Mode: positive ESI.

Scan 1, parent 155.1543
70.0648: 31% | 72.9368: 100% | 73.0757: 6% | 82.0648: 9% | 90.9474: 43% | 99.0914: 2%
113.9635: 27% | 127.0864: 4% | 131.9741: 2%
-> Best ion formula, uncertain: C9H19N2+. The call may need more than this one scan. Much of the strong signal is not assigned to this ion. Retention time: 2.8 min.

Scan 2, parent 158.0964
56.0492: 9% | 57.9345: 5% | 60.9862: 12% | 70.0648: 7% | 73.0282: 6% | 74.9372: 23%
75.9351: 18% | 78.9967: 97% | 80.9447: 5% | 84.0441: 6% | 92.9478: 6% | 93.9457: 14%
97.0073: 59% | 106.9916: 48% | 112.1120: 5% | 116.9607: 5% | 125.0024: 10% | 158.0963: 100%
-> Best ion formula, uncertain: C11H12N+. The call may need more than this one scan. Much of the strong signal is not assigned to this ion. Retention time: 2.7 min.

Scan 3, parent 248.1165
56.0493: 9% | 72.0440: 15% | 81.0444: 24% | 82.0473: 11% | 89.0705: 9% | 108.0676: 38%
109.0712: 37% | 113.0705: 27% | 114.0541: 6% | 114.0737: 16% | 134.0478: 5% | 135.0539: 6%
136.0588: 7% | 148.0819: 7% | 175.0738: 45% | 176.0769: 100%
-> By mass alone: 113.0705 C5H9N2O+, 89.0705 C3H9N2O+, 81.0444 C4H5N2+, 72.0440 C3H6NO+, 56.0493 C3H6N+. Retention time: 2.8 min.

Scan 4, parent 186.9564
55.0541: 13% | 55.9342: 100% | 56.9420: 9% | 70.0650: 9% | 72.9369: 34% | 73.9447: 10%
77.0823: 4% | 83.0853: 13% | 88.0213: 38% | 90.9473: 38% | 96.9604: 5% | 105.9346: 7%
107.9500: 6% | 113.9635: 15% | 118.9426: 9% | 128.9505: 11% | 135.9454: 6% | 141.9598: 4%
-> Reads as inorganic or metal-containing ion. Retention time: 2.8 min.

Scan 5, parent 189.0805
55.9131: 4% | 60.0445: 6% "C2H6NO+" | 71.0606: 100% "C3H7N2+" | 72.0446: 97% "C3H6NO+" | 72.8869: 4% | 76.0218: 15% "C2H6NS+"
114.9714: 6% | 119.0280: 46% "C3H7N2OS+ (loss of C3H6N2)" | 120.0815: 6% | 137.9875: 5% | 146.0391: 17% | 159.9329: 4%
189.0820: 5% "C6H13N4OS+ precursor"
-> Best ion formula, uncertain: C6H13N4OS+. Retention time: 2.7 min.

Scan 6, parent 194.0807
55.0418: 57% | 58.0653: 45% "C3H8N+" | 81.0334: 7% "C5H5O+" | 82.0529: 16% | 82.9333: 7% | 107.0494: 26% "C7H7O+ (loss of C3H5NO2)"
109.0638: 7% "C7H9O+ (loss of C3H3NO2)" | 121.0650: 7% "C8H9O+ (loss of C2H3NO2)" | 124.0508: 8% | 135.0448: 100% | 137.8412: 4% | 138.0663: 7%
194.0799: 8% "C10H12NO3+ precursor"
-> Ion formula C10H12NO3+; adduct and structure open. Retention time: 2.9 min.
Ranked candidates for C10H11NO3 [M+H]+: Phenylacetylglycine, O=C(O)CNC(=O)Cc1ccccc1, p=0.21; something else, p=0.79

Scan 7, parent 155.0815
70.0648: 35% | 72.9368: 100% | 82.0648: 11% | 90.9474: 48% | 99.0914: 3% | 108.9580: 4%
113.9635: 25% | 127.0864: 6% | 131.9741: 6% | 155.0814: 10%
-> Best ion formula, uncertain: C7H11N2O2+. Much of the strong signal is not assigned to this ion. Retention time: 2.6 min.

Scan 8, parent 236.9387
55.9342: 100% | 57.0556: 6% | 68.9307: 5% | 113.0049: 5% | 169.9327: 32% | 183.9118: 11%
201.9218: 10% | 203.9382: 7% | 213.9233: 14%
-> Reads as inorganic or metal-containing ion. Retention time: 2.8 min.

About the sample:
Acquired on: Orbitrap ID-X
Study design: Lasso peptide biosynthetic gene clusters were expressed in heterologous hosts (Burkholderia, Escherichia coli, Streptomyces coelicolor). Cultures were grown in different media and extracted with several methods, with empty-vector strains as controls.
This injection: run type: standard; method: Orbitrap ID-X LC-MS/MS
Title: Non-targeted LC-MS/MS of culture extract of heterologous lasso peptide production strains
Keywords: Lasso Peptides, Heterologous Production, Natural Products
